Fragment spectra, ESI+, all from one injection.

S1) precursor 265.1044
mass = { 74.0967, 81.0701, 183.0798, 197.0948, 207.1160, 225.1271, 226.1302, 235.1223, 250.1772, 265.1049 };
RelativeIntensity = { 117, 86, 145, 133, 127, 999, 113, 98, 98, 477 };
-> Tentative composition C12H18NaO5+. Another ion of the same compound would help confirm this. Some main peaks are unassigned, so the spectrum may be mixed. Retention time: 371 s.

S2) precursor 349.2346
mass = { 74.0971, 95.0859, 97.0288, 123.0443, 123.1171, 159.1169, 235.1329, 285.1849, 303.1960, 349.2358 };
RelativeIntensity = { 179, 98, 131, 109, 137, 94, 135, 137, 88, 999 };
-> By mass alone: 123.1171 C9H15+, 123.0443 C7H7O2+, 97.0288 C5H5O2+, 95.0859 C7H11+. No confident formula. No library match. Retention time: 373 s.

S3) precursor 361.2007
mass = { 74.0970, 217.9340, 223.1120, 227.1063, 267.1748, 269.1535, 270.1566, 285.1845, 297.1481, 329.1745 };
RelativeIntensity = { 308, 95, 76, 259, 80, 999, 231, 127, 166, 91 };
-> Ion C21H29O5+, likely [M+H]+ of C21H28O5; structure open. (p = 0.74). Retention time: 375 s.
Assigned peaks: 227.1063: C15H15O2+; 267.1748: C19H23O+ (C2H6O4 lost); 269.1535: C18H21O2+ (C3H8O3 lost); 285.1845: C19H25O2+ (C2H4O3 lost); 297.1481: C19H21O3+ (C2H8O2 lost); 329.1745: C20H25O4+ (CH4O lost)

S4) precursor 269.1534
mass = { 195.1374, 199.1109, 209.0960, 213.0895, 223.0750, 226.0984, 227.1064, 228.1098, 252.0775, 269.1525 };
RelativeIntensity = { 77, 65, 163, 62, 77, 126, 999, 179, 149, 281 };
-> Ion C18H21O2+, likely [M+H]+ of C18H20O2; structure open. (p = 0.79). Retention time: 376 s.
Assigned peaks: 209.0960: C15H13O+ (C3H8O lost); 226.0984: C15H14O2+•; 227.1064: C15H15O2+ (C3H6 lost); 269.1525: precursor

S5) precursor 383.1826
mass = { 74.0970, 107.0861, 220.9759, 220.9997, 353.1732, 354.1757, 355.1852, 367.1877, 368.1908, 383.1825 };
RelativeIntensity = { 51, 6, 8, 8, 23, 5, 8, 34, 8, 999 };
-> Ion C21H28NaO5+, likely [M+Na]+ of C21H28O5; structure open. Retention time: 376 s.

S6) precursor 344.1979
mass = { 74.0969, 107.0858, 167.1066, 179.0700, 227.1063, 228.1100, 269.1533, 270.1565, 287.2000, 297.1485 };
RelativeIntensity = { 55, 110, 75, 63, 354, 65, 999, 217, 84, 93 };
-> By mass alone: 107.0858 C8H11+, 74.0969 C4H12N+. No confident formula. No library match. Retention time: 377 s.

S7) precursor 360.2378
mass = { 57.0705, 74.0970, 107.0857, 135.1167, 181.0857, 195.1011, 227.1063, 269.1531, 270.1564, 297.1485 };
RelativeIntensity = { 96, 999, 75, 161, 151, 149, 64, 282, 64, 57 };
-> Tentative composition C18H34NO6+. This scan alone may not settle the call. (p = 0.75). Retention time: 377 s.
Assigned peaks: 57.0705: C4H9+; 74.0970: C4H12N+; 107.0857: C8H11+; 135.1167: C10H15+; 181.0857: C10H13O3+; 195.1011: C11H15O3+

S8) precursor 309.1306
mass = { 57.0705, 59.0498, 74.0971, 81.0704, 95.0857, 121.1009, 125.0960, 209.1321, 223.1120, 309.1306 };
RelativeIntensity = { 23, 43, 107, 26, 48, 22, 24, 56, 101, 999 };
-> By mass alone: 125.0960 C8H13O+, 95.0857 C7H11+, 81.0704 C6H9+. No confident formula. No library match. Retention time: 377 s.

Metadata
Source given for the study: environmental samples
MS platform: Q Exactive HF
Preparation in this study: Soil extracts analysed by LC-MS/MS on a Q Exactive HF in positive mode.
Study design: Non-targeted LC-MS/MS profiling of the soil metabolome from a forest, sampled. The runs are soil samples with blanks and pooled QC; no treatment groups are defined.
Material: forest soil
Setting: forest
Method: positive mode LC-MS/MS, Q Exactive HF
Study: Tuebingen Forest Soil Meta-Metabolome
Tags: Soil, Meta-Metabolome
